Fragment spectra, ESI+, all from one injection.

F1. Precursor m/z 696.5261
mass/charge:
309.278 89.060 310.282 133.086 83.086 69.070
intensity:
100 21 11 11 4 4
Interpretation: [M+NH4]+ of C36H70O11; a weak lead is CCCCCCCCC=CCCCCCCCC(=O)OCCOCCOCCOCCOCCOCCOCCOCCOCCO or something close to it. Estimated probability 0.65. Retention time: 499 s.
Structure candidates for C36H70O11 [M+NH4]+, most likely first: CCCCCCCCC=CCCCCCCCC(=O)OCCOCCOCCOCCOCCOCCOCCOCCOCCO: 65%; something else: 35%
Peaks: 309.278: C20H37O2+; 89.060: C4H9O2+; 83.086: C6H11+; 69.070: C5H9+

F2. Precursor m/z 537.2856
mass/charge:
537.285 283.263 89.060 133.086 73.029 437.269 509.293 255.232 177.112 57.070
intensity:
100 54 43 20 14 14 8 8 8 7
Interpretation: Precursor loses CO to 509.293. Small ions: 89.060 C4H9O2+, 73.029 C3H5O2+, 57.070 C4H9+. Tentative formulas, best first: C32H41O7+ 0.17. Retention time: 500 s.

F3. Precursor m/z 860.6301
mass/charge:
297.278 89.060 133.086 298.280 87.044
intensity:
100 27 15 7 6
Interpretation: Likely formula C43H86O15 ([M+NH4]+, ion C43H90NO15+). Estimated probability 0.82. Retention time: 500 s.
Structure candidates for C43H86O15 [M+NH4]+, most likely first: CCCCCCCCCCCCCCCCC(=O)OCCOCCOCCOCCOCCOCCOCCOCCOCCOCCOCCOCCOCCO (in silico): 18%; something else: 82%
Peaks: 297.278: C19H37O2+; 89.060: C4H9O2+; 87.044: C4H7O2+

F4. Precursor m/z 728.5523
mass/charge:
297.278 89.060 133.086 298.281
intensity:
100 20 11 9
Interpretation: Likely formula C37H74O12 ([M+NH4]+, ion C37H78NO12+). Estimated probability 0.87. Retention time: 501 s.
Structure candidates for C37H74O12 [M+NH4]+, most likely first: CCCCCCCCCCCCCCCCC(=O)OCCOCCOCCOCCOCCOCCOCCOCCOCCOCCO (in silico): 19%; something else: 81%
Peaks: 297.278: C19H37O2+; 89.060: C4H9O2+

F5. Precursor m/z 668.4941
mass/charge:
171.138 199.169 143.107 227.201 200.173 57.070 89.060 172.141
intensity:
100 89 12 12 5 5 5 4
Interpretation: Tentatively CCCCCCCCCC(=O)OCCOCCOCCOCCOCCOCCOCCOCCOC(=O)CCCCCCC (C34H66O11, [M+NH4]+). Estimated probability 0.52. Retention time: 502 s.
Structure candidates for C34H66O11 [M+NH4]+, most likely first: CCCCCCCCCC(=O)OCCOCCOCCOCCOCCOCCOCCOCCOC(=O)CCCCCCC: 52%; CCCCCCCCCC(=O)OCCOCCOCCOCCOCCOCCOCCOCCOC(=O)C(CC)CCCC: 18%; something else: 30%
Peaks: 227.201: C14H27O2+; 199.169: C12H23O2+; 171.138: C10H19O2+; 143.107: C8H15O2+; 89.060: C4H9O2+; 57.070: C4H9+

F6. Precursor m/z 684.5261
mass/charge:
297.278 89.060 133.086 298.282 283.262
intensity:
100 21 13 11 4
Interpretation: Small ions: 89.060 C4H9O2+. Tentative formulas, best first: C35H74NO11+ 0.15. Retention time: 502 s.

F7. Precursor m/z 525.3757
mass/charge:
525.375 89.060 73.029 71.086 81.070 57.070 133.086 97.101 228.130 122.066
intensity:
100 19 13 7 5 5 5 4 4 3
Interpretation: Small ions: 97.101 C7H13+, 89.060 C4H9O2+, 81.070 C6H9+, 73.029 C3H5O2+, 71.086 C5H11+, 57.070 C4H9+. Tentative formulas, best first: C28H54NaO7+ 0.47. Retention time: 503 s.

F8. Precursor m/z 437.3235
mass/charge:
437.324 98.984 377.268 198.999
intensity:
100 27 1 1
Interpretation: Likely formula C24H46O5 ([M+Na]+, ion C24H46NaO5+). Another ion of the same compound would help confirm this. Estimated probability 0.70. Retention time: 505 s.

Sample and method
Organism or sample type: Homo sapiens
Acquired on: Q Exactive
Sample: method: C18 reverse phase, positive mode, Q Exactive; extract: ethanol-water (9:1); treatment: baseline (normal sleep); material: stool; time: visit 2
Data set: ONR Primary - Stool
